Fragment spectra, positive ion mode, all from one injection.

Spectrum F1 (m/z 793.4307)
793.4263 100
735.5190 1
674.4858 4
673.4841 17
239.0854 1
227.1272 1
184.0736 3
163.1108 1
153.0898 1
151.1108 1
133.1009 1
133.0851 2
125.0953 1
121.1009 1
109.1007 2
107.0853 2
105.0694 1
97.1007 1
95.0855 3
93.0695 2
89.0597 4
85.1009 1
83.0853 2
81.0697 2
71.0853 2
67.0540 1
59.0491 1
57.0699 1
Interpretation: Small ions: 133.1009 C10H13+, 121.1009 C9H13+, 109.1007 C8H13+, 107.0853 C8H11+, 97.1007 C7H13+, 95.0855 C7H11+, 93.0695 C7H9+, 89.0597 C4H9O2+, 83.0853 C6H11+, 81.0697 C6H9+, 71.0853 C5H11+, 67.0540 C5H7+, 59.0491 C3H7O+, 57.0699 C4H9+. Eluted at 494 s.

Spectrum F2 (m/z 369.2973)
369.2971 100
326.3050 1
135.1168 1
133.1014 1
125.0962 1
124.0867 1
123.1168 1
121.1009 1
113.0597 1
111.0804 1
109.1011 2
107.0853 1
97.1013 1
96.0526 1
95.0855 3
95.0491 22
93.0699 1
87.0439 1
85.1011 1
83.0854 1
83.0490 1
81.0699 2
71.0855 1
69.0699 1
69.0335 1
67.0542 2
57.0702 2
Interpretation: [M+Na]+ of C20H42O4; a weak lead is 2-[2-(2-tetradecoxyethoxy)ethoxy]ethanol, CCCCCCCCCCCCCCOCCOCCOCCO or something close to it. Likely class: Organooxygen compounds. Another ion of the same compound would help confirm this. Estimated probability 0.55. Eluted at 491 s.
Peak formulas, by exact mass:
- m/z 57.0702 C4H9+
- m/z 67.0542 C5H7+
- m/z 69.0699 C5H9+
- m/z 71.0855 C5H11+
- m/z 81.0699 C6H9+
- m/z 83.0854 C6H11+
- m/z 87.0439 C4H7O2+
- m/z 95.0491 C6H7O+
- m/z 95.0855 C7H11+
- m/z 97.1013 C7H13+
- m/z 109.1011 C8H13+
- m/z 113.0597 C6H9O2+
- m/z 123.1168 C9H15+
- m/z 369.2971 precursor

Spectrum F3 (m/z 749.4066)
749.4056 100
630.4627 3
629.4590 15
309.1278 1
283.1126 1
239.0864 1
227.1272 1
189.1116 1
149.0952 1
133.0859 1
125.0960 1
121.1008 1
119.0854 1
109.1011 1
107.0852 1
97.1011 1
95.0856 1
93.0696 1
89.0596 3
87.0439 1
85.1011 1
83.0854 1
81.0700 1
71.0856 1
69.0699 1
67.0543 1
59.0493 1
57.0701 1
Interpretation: Small ions: 133.0859 C6H13O3+, 125.0960 C8H13O+, 109.1011 C8H13+, 107.0852 C8H11+, 95.0856 C7H11+, 89.0596 C4H9O2+, 81.0700 C6H9+, 71.0856 C5H11+, 57.0701 C4H9+. Eluted at 493 s.

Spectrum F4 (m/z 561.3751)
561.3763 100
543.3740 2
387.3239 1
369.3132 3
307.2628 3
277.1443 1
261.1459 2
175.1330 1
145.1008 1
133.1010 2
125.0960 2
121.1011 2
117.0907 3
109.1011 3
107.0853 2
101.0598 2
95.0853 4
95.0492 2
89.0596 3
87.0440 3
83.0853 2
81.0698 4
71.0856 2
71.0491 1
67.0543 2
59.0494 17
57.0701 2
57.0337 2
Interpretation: Best ion formula, uncertain: C28H58KO8+. Another ion of the same compound would help confirm this. Estimated probability 0.61. Eluted at 483 s.
Peak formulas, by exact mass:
- m/z 57.0337 C3H5O+
- m/z 57.0701 C4H9+
- m/z 59.0494 C3H7O+
- m/z 67.0543 C5H7+
- m/z 71.0491 C4H7O+
- m/z 71.0856 C5H11+
- m/z 81.0698 C6H9+
- m/z 83.0853 C6H11+
- m/z 87.0440 C4H7O2+
- m/z 95.0492 C6H7O+
- m/z 95.0853 C7H11+
- m/z 101.0598 C5H9O2+
- m/z 107.0853 C8H11+
- m/z 109.1011 C8H13+
- m/z 117.0907 C6H13O2+
- m/z 121.1011 C9H13+
- m/z 125.0960 C8H13O+
- m/z 133.1010 C10H13+
- m/z 145.1008 C11H13+
- m/z 175.1330 C9H19O3+
- m/z 307.2628 C20H35O2+
- m/z 561.3763 precursor

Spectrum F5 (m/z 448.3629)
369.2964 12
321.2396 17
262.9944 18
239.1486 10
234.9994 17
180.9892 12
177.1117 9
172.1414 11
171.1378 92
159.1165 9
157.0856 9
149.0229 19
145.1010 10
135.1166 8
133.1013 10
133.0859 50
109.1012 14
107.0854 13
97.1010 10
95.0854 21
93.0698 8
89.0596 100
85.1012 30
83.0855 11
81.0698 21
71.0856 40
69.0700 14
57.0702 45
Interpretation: Best ion formula, uncertain: C24H50NO6+. Another ion of the same compound would help confirm this. Estimated probability 0.65. Eluted at 490 s.
Peak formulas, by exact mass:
- m/z 57.0702 C4H9+
- m/z 69.0700 C5H9+
- m/z 71.0856 C5H11+
- m/z 81.0698 C6H9+
- m/z 83.0855 C6H11+
- m/z 85.1012 C6H13+
- m/z 93.0698 C7H9+
- m/z 95.0854 C7H11+
- m/z 97.1010 C7H13+
- m/z 107.0854 C8H11+
- m/z 109.1012 C8H13+
- m/z 133.1013 C10H13+
- m/z 135.1166 C10H15+
- m/z 145.1010 C11H13+
- m/z 157.0856 C8H13O3+
- m/z 159.1165 C12H15+
- m/z 171.1378 C10H19O2+
- m/z 239.1486 C10H23O6+

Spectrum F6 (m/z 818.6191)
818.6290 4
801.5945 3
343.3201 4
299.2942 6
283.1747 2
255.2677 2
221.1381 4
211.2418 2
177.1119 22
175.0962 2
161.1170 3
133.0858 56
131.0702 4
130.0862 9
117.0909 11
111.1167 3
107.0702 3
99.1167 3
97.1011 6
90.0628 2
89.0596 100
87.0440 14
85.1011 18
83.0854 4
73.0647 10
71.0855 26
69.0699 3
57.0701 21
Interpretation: [M+NH4]+ of C41H84O14; a weak lead is CCCCCCCCCCCCCCCOCCOCCOCCOCCOCCOCCOCCOCCOCCOCCOCCOCCOCCO or something close to it. Estimated probability 0.51. Eluted at 494 s.
Peak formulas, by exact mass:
- m/z 57.0701 C4H9+
- m/z 71.0855 C5H11+
- m/z 73.0647 C4H9O+
- m/z 83.0854 C6H11+
- m/z 85.1011 C6H13+
- m/z 87.0440 C4H7O2+
- m/z 89.0596 C4H9O2+
- m/z 97.1011 C7H13+
- m/z 117.0909 C6H13O2+
- m/z 133.0858 C6H13O3+
- m/z 177.1119 C8H17O4+
- m/z 299.2942 C19H39O2+
Candidates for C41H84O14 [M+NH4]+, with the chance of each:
- CCCCCCCCCCCCCCCOCCOCCOCCOCCOCCOCCOCCOCCOCCOCCOCCOCCOCCO 51%
- not listed 49%

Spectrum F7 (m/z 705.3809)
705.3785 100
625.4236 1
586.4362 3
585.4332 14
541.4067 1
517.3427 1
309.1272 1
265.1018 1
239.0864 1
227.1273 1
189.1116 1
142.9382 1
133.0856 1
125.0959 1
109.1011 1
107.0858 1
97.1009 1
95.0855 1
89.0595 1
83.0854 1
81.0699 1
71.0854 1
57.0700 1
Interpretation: Small ions: 125.0959 C8H13O+, 109.1011 C8H13+, 107.0858 C8H11+, 95.0855 C7H11+, 89.0595 C4H9O2+, 81.0699 C6H9+. Eluted at 492 s.

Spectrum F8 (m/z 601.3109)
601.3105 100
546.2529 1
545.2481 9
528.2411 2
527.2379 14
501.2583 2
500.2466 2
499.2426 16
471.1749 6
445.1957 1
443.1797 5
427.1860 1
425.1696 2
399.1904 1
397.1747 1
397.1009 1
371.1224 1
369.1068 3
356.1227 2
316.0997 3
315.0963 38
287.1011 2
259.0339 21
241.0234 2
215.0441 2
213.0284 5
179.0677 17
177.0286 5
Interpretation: Likely formula C28H51O10P ([M+Na]+, ion C28H51NaO10P+). Estimated probability 0.84. Eluted at 493 s.
Peak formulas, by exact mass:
- m/z 177.0286 C4H11NaO4P+
- m/z 179.0677 C8H12NaO3+
- m/z 213.0284 C7H11NaO4P+
- m/z 215.0441 C7H13NaO4P+
- m/z 241.0234 C8H11NaO5P+
- m/z 259.0339 C8H13NaO6P+
- m/z 287.1011 C11H21NaO5P+
- m/z 315.0963 C12H21NaO6P+
- m/z 369.1068 C15H23NaO7P+
- m/z 425.1696 C19H31NaO7P+
- m/z 443.1797 C19H33NaO8P+
- m/z 471.1749 C20H33NaO9P+
- m/z 499.2426 C23H41NaO8P+
- m/z 501.2583 C23H43NaO8P+
- m/z 527.2379 C24H41NaO9P+ loss of C4H10O
- m/z 545.2481 C24H43NaO10P+ loss of C4H8
- m/z 601.3105 precursor

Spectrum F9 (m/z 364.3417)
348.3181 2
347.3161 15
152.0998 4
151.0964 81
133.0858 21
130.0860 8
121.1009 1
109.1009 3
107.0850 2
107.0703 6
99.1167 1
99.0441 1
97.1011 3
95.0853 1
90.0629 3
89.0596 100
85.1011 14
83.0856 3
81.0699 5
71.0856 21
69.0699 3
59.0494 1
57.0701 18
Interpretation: [M+NH4]+ of C20H42O4; a weak lead is 2-[2-(2-tetradecoxyethoxy)ethoxy]ethanol, CCCCCCCCCCCCCCOCCOCCOCCO or something close to it. Likely class: Organooxygen compounds. Estimated probability 0.59. Eluted at 491 s.
Peak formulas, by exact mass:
- m/z 57.0701 C4H9+
- m/z 71.0856 C5H11+
- m/z 81.0699 C6H9+
- m/z 85.1011 C6H13+
- m/z 107.0703 C4H11O3+
- m/z 151.0964 C6H15O4+
- m/z 347.3161 C20H43O4+ loss of NH3
Candidates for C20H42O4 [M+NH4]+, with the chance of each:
- 2-[2-(2-tetradecoxyethoxy)ethoxy]ethanol, CCCCCCCCCCCCCCOCCOCCOCCO 59%
- not listed 41%

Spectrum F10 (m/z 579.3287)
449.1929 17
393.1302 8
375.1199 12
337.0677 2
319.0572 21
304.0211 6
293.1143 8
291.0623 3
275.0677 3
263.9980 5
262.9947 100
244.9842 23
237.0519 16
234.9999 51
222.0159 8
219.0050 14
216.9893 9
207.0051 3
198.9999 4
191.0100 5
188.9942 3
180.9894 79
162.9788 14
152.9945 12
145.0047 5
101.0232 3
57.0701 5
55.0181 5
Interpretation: Best ion formula, uncertain: C28H52O10P+. Estimated probability 0.67. Eluted at 493 s.
Peak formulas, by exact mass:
- m/z 55.0181 C3H3O+
- m/z 57.0701 C4H9+
- m/z 145.0047 C5H6O3P+
- m/z 152.9945 C3H6O5P+
- m/z 162.9788 C4H4O5P+
- m/z 180.9894 C4H6O6P+
- m/z 191.0100 C6H8O5P+
- m/z 216.9893 C7H6O6P+
- m/z 219.0050 C7H8O6P+
- m/z 234.9999 C7H8O7P+
- m/z 237.0519 C8H14O6P+
- m/z 244.9842 C8H6O7P+
- m/z 262.9947 C8H8O8P+
- m/z 293.1143 C12H22O6P+
- m/z 393.1302 C16H26O9P+
- m/z 449.1929 C20H34O9P+

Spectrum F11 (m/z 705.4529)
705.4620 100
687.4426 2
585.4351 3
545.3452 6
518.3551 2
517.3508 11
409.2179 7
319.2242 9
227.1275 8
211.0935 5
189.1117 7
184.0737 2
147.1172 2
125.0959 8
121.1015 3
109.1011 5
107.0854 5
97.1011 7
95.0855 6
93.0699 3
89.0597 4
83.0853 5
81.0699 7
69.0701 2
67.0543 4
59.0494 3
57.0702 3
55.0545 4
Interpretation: Mass differences fit H2O to 687.4426. Small ions: 147.1172 C11H15+, 125.0959 C8H13O+, 121.1015 C9H13+, 109.1011 C8H13+, 107.0854 C8H11+, 97.1011 C7H13+, 95.0855 C7H11+, 93.0699 C7H9+, 89.0597 C4H9O2+, 83.0853 C6H11+, 81.0699 C6H9+, 69.0701 C5H9+, 67.0543 C5H7+, 59.0494 C3H7O+, 57.0702 C4H9+, 55.0545 C4H7+. Tentative formulas, best first: C38H66NaO10+, score 0.40. Eluted at 484 s.

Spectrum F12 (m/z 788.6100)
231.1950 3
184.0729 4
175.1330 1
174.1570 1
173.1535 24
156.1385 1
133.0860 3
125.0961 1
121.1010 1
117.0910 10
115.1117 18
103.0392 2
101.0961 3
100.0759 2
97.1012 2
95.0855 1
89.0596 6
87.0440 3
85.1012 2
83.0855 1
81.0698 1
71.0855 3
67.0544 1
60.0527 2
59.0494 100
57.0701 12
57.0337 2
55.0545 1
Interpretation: Likely formula C40H82O13 ([M+NH4]+, ion C40H86NO13+). Likely class: Organooxygen compounds. Estimated probability 0.88. Eluted at 488 s.
Peak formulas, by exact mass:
- m/z 57.0701 C4H9+
- m/z 59.0494 C3H7O+
- m/z 89.0596 C4H9O2+
- m/z 115.1117 C7H15O+
- m/z 117.0910 C6H13O2+
- m/z 173.1535 C10H21O2+
Candidates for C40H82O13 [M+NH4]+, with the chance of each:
- CCCCOCC(C)OCC(C)OCC(C)OCC(C)OCC(C)OCC(C)OCC(C)OCC(C)OCC(C)OCC(C)OCC(C)OCC(C)O 40%
- CCCCOC(C)COC(C)COC(C)COC(C)COC(C)COC(C)COC(C)COC(C)COC(C)COC(C)COC(C)COC(C)CO 26%
- not listed 34%

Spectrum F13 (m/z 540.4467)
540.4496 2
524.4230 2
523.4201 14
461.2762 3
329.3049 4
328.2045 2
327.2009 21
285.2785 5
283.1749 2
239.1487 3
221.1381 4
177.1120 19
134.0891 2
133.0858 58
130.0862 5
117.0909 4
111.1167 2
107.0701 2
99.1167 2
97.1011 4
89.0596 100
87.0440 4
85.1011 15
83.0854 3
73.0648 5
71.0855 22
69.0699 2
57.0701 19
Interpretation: [M+NH4]+ of C28H58O8; a weak lead is CCCCCCCCCCCCCCOCCOCCOCCOCCOCCOCCOCCO or something close to it. Likely class: Organooxygen compounds. Estimated probability 0.58. Eluted at 485 s.
Peak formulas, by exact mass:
- m/z 57.0701 C4H9+
- m/z 71.0855 C5H11+
- m/z 73.0648 C4H9O+
- m/z 85.1011 C6H13+
- m/z 285.2785 C18H37O2+
- m/z 327.2009 C14H31O8+
- m/z 523.4201 C28H59O8+ loss of NH3
- m/z 540.4496 precursor
Candidates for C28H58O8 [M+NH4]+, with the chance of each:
- CCCCCCCCCCCCCCOCCOCCOCCOCCOCCOCCOCCO 58%
- not listed 42%

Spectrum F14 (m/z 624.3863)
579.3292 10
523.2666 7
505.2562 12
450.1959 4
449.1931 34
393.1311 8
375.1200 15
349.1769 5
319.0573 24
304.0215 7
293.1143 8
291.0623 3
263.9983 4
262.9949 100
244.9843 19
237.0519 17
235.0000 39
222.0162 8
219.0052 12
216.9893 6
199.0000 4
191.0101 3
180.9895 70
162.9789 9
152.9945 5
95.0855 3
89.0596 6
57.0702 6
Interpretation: Best ion formula, uncertain: C30H59NO10P+. Estimated probability 0.67. Eluted at 493 s.
Peak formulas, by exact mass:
- m/z 57.0702 C4H9+
- m/z 89.0596 C4H9O2+
- m/z 152.9945 C3H6O5P+
- m/z 162.9789 C4H4O5P+
- m/z 180.9895 C4H6O6P+
- m/z 216.9893 C7H6O6P+
- m/z 219.0052 C7H8O6P+
- m/z 222.0162 C6H9NO6P+
- m/z 235.0000 C7H8O7P+
- m/z 237.0519 C8H14O6P+
- m/z 244.9843 C8H6O7P+
- m/z 262.9949 C8H8O8P+
- m/z 293.1143 C12H22O6P+
- m/z 319.0573 C12H16O8P+
- m/z 349.1769 C16H30O6P+
- m/z 523.2666 C24H44O10P+
- m/z 579.3292 C28H52O10P+ loss of C2H7N

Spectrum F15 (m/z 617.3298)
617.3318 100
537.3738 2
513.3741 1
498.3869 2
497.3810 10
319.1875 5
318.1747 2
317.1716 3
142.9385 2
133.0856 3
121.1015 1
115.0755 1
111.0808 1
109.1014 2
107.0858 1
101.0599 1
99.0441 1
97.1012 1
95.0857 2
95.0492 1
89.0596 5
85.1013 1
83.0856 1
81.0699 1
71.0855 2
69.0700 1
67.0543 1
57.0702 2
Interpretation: Mass differences fit SO3 to 537.3738. Small ions: 133.0856 C6H13O3+, 121.1015 C9H13+, 115.0755 C6H11O2+, 111.0808 C7H11O+, 109.1014 C8H13+, 107.0858 C8H11+, 101.0599 C5H9O2+, 99.0441 C5H7O2+, 97.1012 C7H13+, 95.0857 C7H11+, 95.0492 C6H7O+, 89.0596 C4H9O2+, 85.1013 C6H13+, 83.0856 C6H11+, 81.0699 C6H9+, 71.0855 C5H11+, 69.0700 C5H9+, 67.0543 C5H7+, 57.0702 C4H9+. Eluted at 492 s.

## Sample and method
Source given for the study: built environment
Acquired on: Q Exactive
Method: C18 positive ESI Q Exactive Plus
Surface location: floor_Lab
Setting: research building
Extract: 50% ethanol
Material: linoleum surface swab
Project: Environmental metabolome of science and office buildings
